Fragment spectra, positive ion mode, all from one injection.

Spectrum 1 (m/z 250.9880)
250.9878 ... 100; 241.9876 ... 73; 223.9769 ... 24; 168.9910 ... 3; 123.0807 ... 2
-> Reads as inorganic or metal-containing ion. tR 5132 s.

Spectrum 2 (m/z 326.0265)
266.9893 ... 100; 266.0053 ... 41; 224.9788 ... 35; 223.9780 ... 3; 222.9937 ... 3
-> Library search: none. Tentative formulas, best first: C14H7F3NO5+ 0.35. Losses from the precursor: C2H4O2 to 266.0053. tR 5158 s.

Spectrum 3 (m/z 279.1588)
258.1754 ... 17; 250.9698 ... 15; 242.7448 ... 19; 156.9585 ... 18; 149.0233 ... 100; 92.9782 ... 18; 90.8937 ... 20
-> Likely formula C16H22O4 ([M+H]+, ion C16H23O4+). tR 5167 s.

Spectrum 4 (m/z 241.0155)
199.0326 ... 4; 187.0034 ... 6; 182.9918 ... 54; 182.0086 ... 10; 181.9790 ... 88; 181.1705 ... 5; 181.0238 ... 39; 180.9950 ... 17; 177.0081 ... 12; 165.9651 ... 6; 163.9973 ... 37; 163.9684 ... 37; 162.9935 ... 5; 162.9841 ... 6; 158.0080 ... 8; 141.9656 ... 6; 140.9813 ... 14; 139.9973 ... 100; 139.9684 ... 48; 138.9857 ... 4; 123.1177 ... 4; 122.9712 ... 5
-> Likely calcium adduct ion: CaC4H13N2O5S+. tR 5169 s.

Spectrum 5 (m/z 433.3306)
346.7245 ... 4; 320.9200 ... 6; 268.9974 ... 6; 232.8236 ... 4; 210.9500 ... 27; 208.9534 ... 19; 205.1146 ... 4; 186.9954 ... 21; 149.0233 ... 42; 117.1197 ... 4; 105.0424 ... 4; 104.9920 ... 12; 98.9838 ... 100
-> Best ion formula, uncertain: C27H45O4+. This scan alone may not settle the call. Some main peaks are unassigned, so the spectrum may be mixed. tR 5176 s.

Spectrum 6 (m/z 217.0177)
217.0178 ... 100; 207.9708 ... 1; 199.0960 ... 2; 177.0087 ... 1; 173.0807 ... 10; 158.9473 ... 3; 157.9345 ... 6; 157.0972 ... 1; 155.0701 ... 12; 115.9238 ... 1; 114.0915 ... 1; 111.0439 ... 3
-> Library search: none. No confident formula. Low-mass fragments fit 111.0439 C6H7O2+. tR 5183 s.

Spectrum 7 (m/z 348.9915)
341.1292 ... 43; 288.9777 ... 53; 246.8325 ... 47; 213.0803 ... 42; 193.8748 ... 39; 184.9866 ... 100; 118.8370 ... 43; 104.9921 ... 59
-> Reads as inorganic or metal-containing ion. tR 5184 s.

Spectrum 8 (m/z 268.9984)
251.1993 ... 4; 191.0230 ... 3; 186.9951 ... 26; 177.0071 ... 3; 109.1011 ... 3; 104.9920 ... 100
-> Likely salt cluster ion: C6H9O6Na4+. tR 5187 s.

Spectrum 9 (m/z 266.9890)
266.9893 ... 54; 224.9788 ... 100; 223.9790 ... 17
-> Reads as inorganic or metal-containing ion. tR 5189 s.

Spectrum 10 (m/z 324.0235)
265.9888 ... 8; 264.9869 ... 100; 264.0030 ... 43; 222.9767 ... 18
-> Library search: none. Tentative formulas, best first: C8H16KNO8P+ 0.34. Losses from the precursor: C2H4O2 to 264.0030. tR 5191 s.

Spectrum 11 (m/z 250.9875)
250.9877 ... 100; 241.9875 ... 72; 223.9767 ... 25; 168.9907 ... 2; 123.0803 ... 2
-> Reads as inorganic or metal-containing ion. tR 5192 s.

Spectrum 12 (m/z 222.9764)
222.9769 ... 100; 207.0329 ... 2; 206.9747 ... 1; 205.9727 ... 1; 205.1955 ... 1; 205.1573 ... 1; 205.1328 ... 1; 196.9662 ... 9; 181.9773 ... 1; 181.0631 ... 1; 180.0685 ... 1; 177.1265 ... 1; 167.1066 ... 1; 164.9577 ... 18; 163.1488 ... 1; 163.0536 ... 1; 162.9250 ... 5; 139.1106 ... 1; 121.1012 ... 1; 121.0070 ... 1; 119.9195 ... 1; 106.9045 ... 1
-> Reads as inorganic or metal-containing ion. tR 5195 s.

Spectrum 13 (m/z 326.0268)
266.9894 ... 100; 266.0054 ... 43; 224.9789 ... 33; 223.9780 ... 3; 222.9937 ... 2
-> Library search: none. Tentative formulas, best first: C14H7F3NO5+ 0.35. Losses from the precursor: C2H4O2 to 266.0054. tR 5218 s.

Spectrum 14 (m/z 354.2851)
285.0097 ... 5; 266.9987 ... 2; 163.1330 ... 6 [C8H19O3+ loss of C9H21NO3]; 119.0702 ... 5 [C5H11O3+]; 103.0752 ... 100 [C5H11O2+]
-> Best ion formula, uncertain: C17H40NO6+. tR 5220 s.
Ranked candidates for C17H36O6 [M+NH4]+: CCCCOCCOCCOCOCCOCCOCCCC: 0.47 | something else: 0.53

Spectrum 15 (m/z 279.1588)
266.1218 ... 18; 261.1598 ... 30; 236.0051 ... 24; 205.0715 ... 22; 200.1397 ... 24; 149.0236 ... 100 [C8H5O3+ loss of C8H18O]; 96.9286 ... 19
-> Likely formula C16H22O4 ([M+H]+, ion C16H23O4+). Likely class: Benzene and substituted derivatives. tR 5228 s.
Ranked candidates for C16H22O4 [M+H]+: Octyl hydrogen phthalate, CCCCCCCCOC(=O)c1ccccc1C(=O)O: 0.18 | Diisobutyl phthalate, CC(C)COC(=O)c1ccccc1C(=O)OCC(C)C: 0.05 | Dibutyl phthalate, CCCCOC(=O)c1ccccc1C(=O)OCCCC: 0.05 | something else: 0.72

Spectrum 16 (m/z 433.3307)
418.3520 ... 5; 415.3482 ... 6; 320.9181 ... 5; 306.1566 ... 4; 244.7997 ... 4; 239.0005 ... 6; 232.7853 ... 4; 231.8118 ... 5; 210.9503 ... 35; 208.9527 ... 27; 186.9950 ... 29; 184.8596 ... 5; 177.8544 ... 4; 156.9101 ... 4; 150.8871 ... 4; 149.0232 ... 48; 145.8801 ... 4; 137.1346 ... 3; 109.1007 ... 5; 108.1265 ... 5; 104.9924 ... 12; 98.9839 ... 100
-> Best ion formula, uncertain: C27H45O4+. This scan alone may not settle the call. Some main peaks are unassigned, so the spectrum may be mixed. tR 5237 s.

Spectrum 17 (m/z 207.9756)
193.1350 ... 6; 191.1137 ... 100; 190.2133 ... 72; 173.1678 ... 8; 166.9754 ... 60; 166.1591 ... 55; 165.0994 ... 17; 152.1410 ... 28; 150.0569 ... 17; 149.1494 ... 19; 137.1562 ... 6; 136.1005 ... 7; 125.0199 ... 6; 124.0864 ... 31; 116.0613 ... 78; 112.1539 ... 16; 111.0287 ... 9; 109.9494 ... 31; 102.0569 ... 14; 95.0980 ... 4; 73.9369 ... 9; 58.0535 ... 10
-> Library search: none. No confident formula. tR 5241 s.

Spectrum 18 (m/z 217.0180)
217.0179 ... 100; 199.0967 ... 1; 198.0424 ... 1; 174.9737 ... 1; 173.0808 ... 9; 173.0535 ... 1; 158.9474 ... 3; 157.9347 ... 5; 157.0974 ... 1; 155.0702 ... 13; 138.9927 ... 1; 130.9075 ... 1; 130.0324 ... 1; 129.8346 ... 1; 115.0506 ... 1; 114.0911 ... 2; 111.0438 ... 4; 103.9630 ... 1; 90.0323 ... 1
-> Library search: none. No confident formula. Low-mass fragments fit 111.0438 C6H7O2+. tR 5244 s.

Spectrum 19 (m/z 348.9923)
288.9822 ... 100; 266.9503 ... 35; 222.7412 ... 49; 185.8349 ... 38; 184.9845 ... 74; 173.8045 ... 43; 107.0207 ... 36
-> Reads as inorganic or metal-containing ion. tR 5245 s.

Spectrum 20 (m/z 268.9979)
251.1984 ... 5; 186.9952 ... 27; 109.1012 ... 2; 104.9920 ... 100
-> Likely salt cluster ion: C6H9O6Na4+. tR 5248 s.

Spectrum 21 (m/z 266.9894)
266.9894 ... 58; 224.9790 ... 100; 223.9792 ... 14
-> Reads as inorganic or metal-containing ion. tR 5250 s.

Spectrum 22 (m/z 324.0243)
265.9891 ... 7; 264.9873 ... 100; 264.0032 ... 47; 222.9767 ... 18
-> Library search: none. Tentative formulas, best first: C8H16KNO8P+ 0.50. Losses from the precursor: C2H4O2 to 264.0032. tR 5252 s.

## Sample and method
Organism or sample type: Homo sapiens
Instrument: LTQ Orbitrap Velos
This injection: method: lipidomics, positive mode; material: Calu-3 2B4 cells; time: 0 hours; treatment: MERS-CoV delta35 mutant infection
Data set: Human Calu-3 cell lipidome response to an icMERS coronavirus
